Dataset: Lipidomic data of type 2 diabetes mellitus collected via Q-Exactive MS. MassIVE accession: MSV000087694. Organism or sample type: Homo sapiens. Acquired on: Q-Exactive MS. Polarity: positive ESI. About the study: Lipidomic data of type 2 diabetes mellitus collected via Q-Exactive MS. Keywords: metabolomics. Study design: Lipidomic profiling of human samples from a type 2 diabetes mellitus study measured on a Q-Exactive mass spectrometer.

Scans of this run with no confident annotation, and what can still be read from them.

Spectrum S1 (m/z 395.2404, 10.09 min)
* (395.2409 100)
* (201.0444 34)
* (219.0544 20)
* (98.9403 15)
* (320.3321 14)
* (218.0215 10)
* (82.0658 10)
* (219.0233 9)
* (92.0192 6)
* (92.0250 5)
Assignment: Low-mass fragments fit 92.0250 C4H2N3+, 82.0658 C5H8N+.

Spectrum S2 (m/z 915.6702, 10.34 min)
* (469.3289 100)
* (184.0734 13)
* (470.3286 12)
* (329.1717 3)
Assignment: Best ion formula, uncertain: C56H92NaO8+.

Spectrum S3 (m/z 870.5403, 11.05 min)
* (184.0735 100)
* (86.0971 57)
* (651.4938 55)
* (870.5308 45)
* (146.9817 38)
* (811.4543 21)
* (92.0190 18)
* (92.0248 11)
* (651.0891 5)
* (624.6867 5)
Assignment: Low-mass fragments fit 92.0248 C4H2N3+, 86.0971 C5H12N+.

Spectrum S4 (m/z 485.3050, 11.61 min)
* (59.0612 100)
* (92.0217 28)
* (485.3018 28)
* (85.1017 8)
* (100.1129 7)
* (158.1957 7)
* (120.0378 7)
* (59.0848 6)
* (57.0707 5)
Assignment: Low-mass fragments fit 100.1129 C6H14N+, 85.1017 C6H13+.

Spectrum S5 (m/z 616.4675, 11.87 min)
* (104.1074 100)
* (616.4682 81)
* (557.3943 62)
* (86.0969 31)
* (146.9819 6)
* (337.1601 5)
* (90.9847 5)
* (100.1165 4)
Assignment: A weak lead: LPC O-24:0, C32H68NO6P, [M+Na]+.
Peak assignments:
86.0969 = C5H12N+
104.1074 = C5H14NO+
146.9819 = C2H5NaO4P+
616.4682 = C32H68NNaO6P+ precursor

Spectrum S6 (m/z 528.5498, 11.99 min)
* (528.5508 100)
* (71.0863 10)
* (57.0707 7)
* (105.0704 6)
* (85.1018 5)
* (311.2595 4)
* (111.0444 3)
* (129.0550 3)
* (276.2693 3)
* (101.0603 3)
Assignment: Ion C37H70N+, likely [M+H]+ of C37H69N; structure open.
Possible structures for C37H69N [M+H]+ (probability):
CCCCCCCCCCCCCCCCCCNCCCCCCCCCCCCCc1ccccc1 (in silico): 0.06
CCCCCCCCCCCCCCCCCCN(C)CCCCCCCCCCCCc1ccccc1 (in silico): 0.04
something else: 0.90
Peak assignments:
57.0707 = C4H9+
71.0863 = C5H11+
85.1018 = C6H13+
105.0704 = C8H9+
276.2693 = C19H34N+
528.5508 = C37H70N+ precursor

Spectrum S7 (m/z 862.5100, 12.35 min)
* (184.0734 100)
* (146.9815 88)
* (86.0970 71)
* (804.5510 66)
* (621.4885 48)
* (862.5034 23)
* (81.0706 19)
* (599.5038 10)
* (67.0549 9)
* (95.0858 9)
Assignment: Low-mass fragments fit 95.0858 C7H11+, 86.0970 C5H12N+, 81.0706 C6H9+, 67.0549 C5H7+.

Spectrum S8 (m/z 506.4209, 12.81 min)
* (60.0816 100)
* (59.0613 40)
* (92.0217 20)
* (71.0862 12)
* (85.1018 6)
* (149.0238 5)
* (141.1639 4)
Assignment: Best ion formula, uncertain: C31H56NO4+. The call may need more than this one scan.
Peak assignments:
71.0862 = C5H11+
85.1018 = C6H13+
149.0238 = C8H5O3+
